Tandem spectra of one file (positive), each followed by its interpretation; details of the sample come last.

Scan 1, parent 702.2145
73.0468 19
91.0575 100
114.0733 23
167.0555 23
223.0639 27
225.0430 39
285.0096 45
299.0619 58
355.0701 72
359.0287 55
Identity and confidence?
Reads as siloxane background ion. Eluted at 595 s.

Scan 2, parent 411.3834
55.0545 36 C4H7+
57.0702 65 C4H9+
67.0544 51 C5H7+
69.0700 86 C5H9+
71.0856 47 C5H11+
81.0699 100 C6H9+
83.0856 76 C6H11+
95.0856 95 C7H11+
97.1013 68 C7H13+
109.1012 60 C8H13+
Which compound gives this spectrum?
A weak lead: FA 26:1;O, C26H50O3, [M+H]+. Eluted at 610 s.

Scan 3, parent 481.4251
67.0543 55 C5H7+
69.0700 59 C5H9+
81.0699 83 C6H9+
83.0855 52 C6H11+
95.0856 100 C7H11+
97.1013 46 C7H13+
109.1012 52 C8H13+
417.3682 64
445.4037 67 C30H53O2+ (loss of 2 H2O)
449.3988 47 C29H53O3+ (loss of CH4O)
Annotation?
A weak lead: FA 29:2;O2 methyl ester, C30H56O4, [M+H]+. Eluted at 603 s.

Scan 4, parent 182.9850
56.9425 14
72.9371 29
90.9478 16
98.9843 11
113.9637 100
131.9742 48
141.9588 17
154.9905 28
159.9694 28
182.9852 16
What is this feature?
Reads as inorganic or metal-containing ion. This scan alone may not settle the call. Eluted at 581 s.

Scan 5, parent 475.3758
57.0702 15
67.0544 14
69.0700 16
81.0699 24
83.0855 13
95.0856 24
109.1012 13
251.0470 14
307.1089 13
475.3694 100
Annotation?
Fragments with one fitting formula: 109.1012 C8H13+, 95.0856 C7H11+, 83.0855 C6H11+, 81.0699 C6H9+, 69.0700 C5H9+, 67.0544 C5H7+, 57.0702 C4H9+. Ranked ion formulas (unconfirmed): C30H51O4+ (score 0.16, explains 84%). Eluted at 622 s.

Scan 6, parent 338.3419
55.0545 18 C4H7+
57.0702 29 C4H9+
69.0699 39 C5H9+
71.0856 21 C5H11+
81.0698 19 C6H9+
83.0855 36 C6H11+
95.0856 20 C7H11+
97.1013 29 C7H13+
109.1010 14 C8H13+
338.3423 100 precursor
Which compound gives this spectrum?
C22H44NO+; most likely C22H43NO as [M+H]+. No structure assigned. Likely class: Fatty Acyls. Eluted at 593 s.

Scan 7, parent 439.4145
57.0702 49 C4H9+
67.0543 40 C5H7+
69.0700 57 C5H9+
71.0856 29 C5H11+
81.0699 74 C6H9+
83.0855 65 C6H11+
95.0856 100 C7H11+
97.1013 54 C7H13+
109.1012 68 C8H13+
123.1167 29 C9H15+
What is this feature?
C28H55O3+; most likely C28H54O3 as [M+H]+. No structure assigned. Likely class: Fatty Acyls. Eluted at 626 s.

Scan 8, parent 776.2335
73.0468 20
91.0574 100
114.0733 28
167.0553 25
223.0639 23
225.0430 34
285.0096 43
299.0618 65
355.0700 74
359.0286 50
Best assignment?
Reads as siloxane background ion. Eluted at 628 s.

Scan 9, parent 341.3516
57.0702 74 C4H9+
69.0700 74 C5H9+
70.0733 49
71.0856 47 C5H11+
81.0699 46 C6H9+
83.0856 61 C6H11+
95.0857 53 C7H11+
97.1013 48 C7H13+
324.3260 45 C21H42NO+ (loss of NH3)
341.3528 100 precursor
Best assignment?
Tentative composition C21H45N2O+. The call may need more than this one scan. Eluted at 575 s.
Candidates for C21H44N2O [M+H]+, with the chance of each: N-[3-(dimethylamino)propyl]hexadecanamide, CCCCCCCCCCCCCCCC(=O)NCCCN(C)C 34%; not listed 66%

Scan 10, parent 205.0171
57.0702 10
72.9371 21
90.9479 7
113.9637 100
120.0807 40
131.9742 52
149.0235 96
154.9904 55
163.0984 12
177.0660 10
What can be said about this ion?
Not annotated. Eluted at 655 s.

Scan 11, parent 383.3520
55.0546 35 C4H7+
57.0702 81 C4H9+
67.0543 49 C5H7+
69.0700 75 C5H9+
71.0856 41 C5H11+
81.0699 83 C6H9+
83.0855 69 C6H11+
95.0857 100 C7H11+
97.1013 58 C7H13+
109.1012 68 C8H13+
What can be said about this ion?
A weak lead: FA 24:1;O, C24H46O3, [M+H]+. Eluted at 576 s.

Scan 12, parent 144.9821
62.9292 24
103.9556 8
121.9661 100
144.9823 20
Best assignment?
Reads as inorganic or metal-containing ion. Eluted at 653 s.

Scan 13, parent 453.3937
67.0543 54 C5H7+
69.0699 75 C5H9+
81.0699 87 C6H9+
83.0855 64 C6H11+
95.0856 100 C7H11+
97.1012 58 C7H13+
109.1011 60 C8H13+
121.1011 47 C9H13+
403.3577 56 C27H47O2+ (loss of CH6O2)
417.3719 43 C28H49O2+ (loss of 2 H2O)
Identity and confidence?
A weak lead: FA 27:2;O2 methyl ester, C28H52O4, [M+H]+. Eluted at 588 s.

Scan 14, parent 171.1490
72.0444 54 C3H6NO+ (loss of C6H13N)
83.0855 17 C6H11+ (loss of C3H8N2O)
84.0444 20 C4H6NO+ (loss of C5H13N)
86.0965 14 C5H12N+ (loss of C4H7NO)
89.0710 66 C3H9N2O+ (loss of C6H10)
114.0550 36
126.0550 15
126.0913 13 C7H12NO+ (loss of C2H7N)
130.0499 20
171.1493 100 precursor
Identity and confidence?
C9H19N2O+; most likely C9H18N2O as [M+H]+. No structure assigned. Eluted at 608 s.
Candidates for C9H18N2O [M+H]+, with the chance of each: 3-Cyclohexyl-1,1-dimethylurea, CN(C)C(=O)NC1CCCCC1 42%; not listed 58%

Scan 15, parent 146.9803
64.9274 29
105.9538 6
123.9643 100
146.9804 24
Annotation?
Probably not a sample metabolite as such: magnesium adduct ion, MgC2H4N2O2Cl+. Eluted at 626 s.

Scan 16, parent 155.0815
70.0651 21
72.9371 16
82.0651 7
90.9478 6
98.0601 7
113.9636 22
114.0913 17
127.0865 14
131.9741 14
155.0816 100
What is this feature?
Ion formula C7H11N2O2+; adduct and structure open. Eluted at 625 s.

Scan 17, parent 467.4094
67.0543 62 C5H7+
69.0700 61 C5H9+
81.0698 93 C6H9+
83.0855 50 C6H11+
95.0856 100 C7H11+
97.1012 44 C7H13+
109.1011 56 C8H13+
121.1011 47 C9H13+
403.3540 52
431.3882 54 C29H51O2+ (loss of 2 H2O)
What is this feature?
C29H55O4+; most likely C29H54O4 as [M+H]+. No structure assigned. Eluted at 585 s.

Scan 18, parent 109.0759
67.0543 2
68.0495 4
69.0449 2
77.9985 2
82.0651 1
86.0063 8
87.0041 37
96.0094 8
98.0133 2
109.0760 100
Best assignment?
C6H9N2+; most likely C6H8N2 as [M+H]+. No structure assigned. Eluted at 639 s.

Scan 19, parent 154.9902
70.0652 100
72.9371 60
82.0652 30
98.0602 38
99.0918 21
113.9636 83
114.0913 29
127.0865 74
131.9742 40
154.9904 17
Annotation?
Probably not a sample metabolite as such: iron adduct ion, FeC4H7N2O+. Eluted at 600 s.

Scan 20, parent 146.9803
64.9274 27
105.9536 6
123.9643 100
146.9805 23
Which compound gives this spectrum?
Probably not a sample metabolite as such: magnesium adduct ion, MgC2H4N2O2Cl+. Eluted at 648 s.

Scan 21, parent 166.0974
83.0603 5 C4H7N2+ (loss of C4H5NO)
84.0444 9 C4H6NO+ (loss of C4H6N2)
124.0869 100 C6H10N3+ (loss of C2H2O)
125.0710 9 C6H9N2O+ (loss of C2H3N)
125.0822 15
142.9671 14
148.0871 4 C8H10N3+ (loss of H2O)
149.0710 7 C8H9N2O+ (loss of NH3)
166.0975 55 precursor
What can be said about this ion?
C8H12N3O+; most likely C8H11N3O as [M+H]+. No structure assigned. Eluted at 635 s.
Candidates for C8H11N3O [M+H]+, with the chance of each: N-(2,5-dimethylpyrimidin-4-yl)acetamide, CC(=O)Nc1nc(C)ncc1C (in silico) 9%; CC(=O)Nc1cnc(C)nc1C (in silico) 4%; CC(=O)Nc1nc(C)cnc1C (in silico) 4%; not listed 83%

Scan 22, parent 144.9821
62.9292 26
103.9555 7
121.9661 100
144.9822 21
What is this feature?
Reads as inorganic or metal-containing ion. Eluted at 605 s.

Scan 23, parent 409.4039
55.0545 38 C4H7+
57.0702 54 C4H9+
69.0700 70 C5H9+
71.0856 27 C5H11+
81.0699 53 C6H9+
83.0855 55 C6H11+
95.0856 62 C7H11+
97.1013 44 C7H13+
109.1012 41 C8H13+
409.4042 100 precursor
What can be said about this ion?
C27H53O2+; most likely C27H52O2 as [M+H]+. No structure assigned. Eluted at 620 s.

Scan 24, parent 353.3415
55.0545 55 C4H7+
57.0701 100 C4H9+
69.0699 99 C5H9+
71.0855 71 C5H11+
81.0698 65 C6H9+
83.0855 76 C6H11+
85.1012 43 C6H13+
95.0856 65 C7H11+
97.1013 62 C7H13+
109.1011 38 C8H13+
Which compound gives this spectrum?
Likely the lipid FA 23:1 (C23H44O2, [M+H]+). Eluted at 597 s.

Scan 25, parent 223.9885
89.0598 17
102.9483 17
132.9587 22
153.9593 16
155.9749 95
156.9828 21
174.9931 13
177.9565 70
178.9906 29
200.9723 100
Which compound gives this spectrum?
Reads as inorganic or metal-containing ion. Eluted at 650 s.

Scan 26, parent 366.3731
55.0545 49 C4H7+
57.0702 85 C4H9+
69.0700 100 C5H9+
71.0856 54 C5H11+
81.0699 53 C6H9+
83.0855 98 C6H11+
95.0856 61 C7H11+
97.1013 81 C7H13+
111.1168 38 C8H15+
366.3741 71 precursor
Identity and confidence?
C24H48NO+; most likely C24H47NO as [M+H]+. No structure assigned. Likely class: Fatty Acyls. Eluted at 616 s.

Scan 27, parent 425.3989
55.0545 34 C4H7+
57.0702 65 C4H9+
67.0543 40 C5H7+
69.0700 62 C5H9+
71.0856 74 C5H11+
81.0698 96 C6H9+
83.0855 65 C6H11+
95.0856 100 C7H11+
97.1013 57 C7H13+
109.1011 62 C8H13+
Identity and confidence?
C27H53O3+; most likely C27H52O3 as [M+H]+. No structure assigned. Eluted at 609 s.

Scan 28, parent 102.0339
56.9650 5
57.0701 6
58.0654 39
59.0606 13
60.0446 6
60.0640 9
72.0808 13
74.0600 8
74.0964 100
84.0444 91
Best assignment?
No confident match or formula. Eluted at 579 s.

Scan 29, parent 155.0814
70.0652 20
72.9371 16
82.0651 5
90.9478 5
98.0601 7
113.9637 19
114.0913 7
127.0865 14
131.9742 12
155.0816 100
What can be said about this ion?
[M+H]+ of C7H10N2O2; probably Cyclo-prolylglycine, O=C1NCC(=O)N2CCCC12 or a near isomer. Eluted at 594 s.

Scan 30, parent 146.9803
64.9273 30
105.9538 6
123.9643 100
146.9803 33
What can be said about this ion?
Probably not a sample metabolite as such: magnesium adduct ion, MgC2H4N2O2Cl+. Eluted at 589 s.

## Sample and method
Source given for the study: community of bacterial strains
Mass spectrometer: Q Exactive Plus
This injection: setting: sponge outer cup; method: Q Exactive Plus, C18, positive mode; material: bacterial culture ethyl acetate extract; extract: ethyl acetate; medium: marine broth
Project: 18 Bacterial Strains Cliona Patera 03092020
Keywords: bacteria, marine, cliona patera
MassIVE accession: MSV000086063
